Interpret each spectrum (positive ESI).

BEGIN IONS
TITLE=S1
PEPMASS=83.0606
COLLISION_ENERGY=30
50.0810 1
56.0499 2 C3H6N+ (loss of HCN)
61.0363 1
83.0606 100 C4H7N2+ (precursor)
END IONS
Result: Likely formula C4H6N2 ([M+H]+, ion C4H7N2+). RT = 828 s.
Chance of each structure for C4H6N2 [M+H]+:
  Fomepizole, Cc1cn[nH]c1, p=41%
  1-Methylimidazole, Cn1ccnc1, p=17%
  4-methylimidazole, Cc1cnc[nH]1, p=6%
  none of these, p=36%

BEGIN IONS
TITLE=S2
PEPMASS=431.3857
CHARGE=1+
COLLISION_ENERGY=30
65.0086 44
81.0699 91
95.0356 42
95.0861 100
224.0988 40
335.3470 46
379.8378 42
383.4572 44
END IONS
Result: Tentative composition C24H51N2O4+. This scan alone may not settle the call. RT = 828 s

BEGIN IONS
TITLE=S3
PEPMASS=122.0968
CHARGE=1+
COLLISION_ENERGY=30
79.0546 1 C6H7+ (loss of C2H5N)
107.0735 1 C7H9N+•
122.0968 100 C8H12N+ (precursor)
END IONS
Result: Likely formula C8H11N ([M+H]+, ion C8H12N+). This scan alone may not settle the call. RT = 830 s.
Chance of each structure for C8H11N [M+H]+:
  2,4,6-Trimethylpyridine, Cc1cc(C)nc(C)c1, p=45%
  2,6-Xylidine, Cc1cccc(C)c1N, p=5%
  2-ethyl-6-methylpyridine, CCc1cccc(C)n1, p=4%
  none of these, p=46%

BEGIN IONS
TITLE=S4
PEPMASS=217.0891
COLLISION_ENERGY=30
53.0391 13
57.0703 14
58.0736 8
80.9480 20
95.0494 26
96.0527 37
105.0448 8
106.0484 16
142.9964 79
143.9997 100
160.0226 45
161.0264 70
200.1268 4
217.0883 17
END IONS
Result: Mass differences fit C4H8 to 161.0264. Small ions: 95.0494 C6H7O+, 57.0703 C4H9+, 53.0391 C4H5+. RT = 830 s

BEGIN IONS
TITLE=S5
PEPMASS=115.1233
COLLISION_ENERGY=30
55.0547 10 C4H7+ (loss of C2H8N2)
67.9046 4
72.0810 100 C4H10N+ (loss of C2H5N)
98.0963 7 C6H12N+ (loss of NH3)
END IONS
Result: Likely formula C6H14N2 ([M+H]+, ion C6H15N2+). RT = 831 s

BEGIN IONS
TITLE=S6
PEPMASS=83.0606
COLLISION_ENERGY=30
55.0547 1
56.0499 3 C3H6N+ (loss of HCN)
83.0606 100 C4H7N2+ (precursor)
END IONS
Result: Likely formula C4H6N2 ([M+H]+, ion C4H7N2+). This scan alone may not settle the call. RT = 831 s.
Chance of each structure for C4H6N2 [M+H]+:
  Fomepizole, Cc1cn[nH]c1, p=47%
  4-methylimidazole, Cc1cnc[nH]1, p=5%
  N-methylpyrazole, Cn1cccn1, p=3%
  none of these, p=45%

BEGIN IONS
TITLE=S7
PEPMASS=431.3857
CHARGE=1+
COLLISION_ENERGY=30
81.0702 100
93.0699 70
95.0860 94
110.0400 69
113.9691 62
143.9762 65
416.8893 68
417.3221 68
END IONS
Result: Tentative composition C24H51N2O4+. This scan alone may not settle the call. Much of the strong signal is not assigned to this ion. RT = 831 s

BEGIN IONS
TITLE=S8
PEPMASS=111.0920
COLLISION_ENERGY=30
70.0654 21 C4H8N+ (loss of C2H3N)
111.0920 100 C6H11N2+ (precursor)
END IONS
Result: Composition C6H11N2+; not identified further. This scan alone may not settle the call. RT = 832 s

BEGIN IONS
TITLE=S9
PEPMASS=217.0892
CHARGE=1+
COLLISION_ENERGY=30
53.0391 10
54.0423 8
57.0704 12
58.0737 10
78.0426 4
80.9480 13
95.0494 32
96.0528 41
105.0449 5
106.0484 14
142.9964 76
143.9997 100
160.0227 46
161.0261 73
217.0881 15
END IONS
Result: Mass differences fit C4H8 to 161.0261. Small ions: 95.0494 C6H7O+, 57.0704 C4H9+, 53.0391 C4H5+. RT = 833 s

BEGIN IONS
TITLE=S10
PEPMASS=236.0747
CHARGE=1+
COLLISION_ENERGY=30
73.9964 5
88.9917 5
141.0007 31 C6H5O2S+ (loss of C6H9N)
219.0482 100 C12H11O2S+ (loss of NH3)
END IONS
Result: Tentative composition C12H14NO2S+. RT = 833 s

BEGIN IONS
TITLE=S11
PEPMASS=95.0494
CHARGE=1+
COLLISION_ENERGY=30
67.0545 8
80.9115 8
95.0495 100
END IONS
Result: Tentative composition C6H7O+. This scan alone may not settle the call. RT = 833 s

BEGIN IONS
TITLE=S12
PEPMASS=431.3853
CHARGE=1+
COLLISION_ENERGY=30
73.0195 62
81.0701 100 C6H9+
83.0855 60 C6H11+
95.0858 94 C7H11+
END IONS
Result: Tentative composition C24H51N2O4+. This scan alone may not settle the call. RT = 835 s

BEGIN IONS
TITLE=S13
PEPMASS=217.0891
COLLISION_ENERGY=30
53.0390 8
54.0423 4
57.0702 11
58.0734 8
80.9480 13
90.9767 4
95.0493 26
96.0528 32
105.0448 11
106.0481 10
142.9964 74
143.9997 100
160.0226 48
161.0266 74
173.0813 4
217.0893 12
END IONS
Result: Mass differences fit C4H8 to 161.0266. Small ions: 95.0493 C6H7O+, 57.0702 C4H9+, 53.0390 C4H5+. RT = 836 s

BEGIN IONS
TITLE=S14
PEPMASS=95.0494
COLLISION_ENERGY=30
53.0390 9 C4H5+ (loss of C2H2O)
67.0545 10 C5H7+ (loss of CO)
95.0495 100 C6H7O+ (precursor)
END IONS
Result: Likely formula C6H6O ([M+H]+, ion C6H7O+). RT = 837 s.
Chance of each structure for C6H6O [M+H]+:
  Phenol, Oc1ccccc1, p=41%
  bicyclo[2.2.0]hex-5-en-2-one, O=C1CC2C=CC12, p=4%
  none of these, p=55%

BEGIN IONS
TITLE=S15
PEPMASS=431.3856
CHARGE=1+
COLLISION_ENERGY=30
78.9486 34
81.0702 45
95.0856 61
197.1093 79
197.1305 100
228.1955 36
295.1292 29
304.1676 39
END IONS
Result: Tentative composition C24H51N2O4+. This scan alone may not settle the call. Much of the strong signal is not assigned to this ion. RT = 838 s

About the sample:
Source: Homo sapiens
MS platform: Thermo Q Exactive Plus Orbitrap
Method: HILIC, positive mode
Time: time point 19
Material: jejunum lumen supernatant
Sample metadata: factor: Time point 19
Data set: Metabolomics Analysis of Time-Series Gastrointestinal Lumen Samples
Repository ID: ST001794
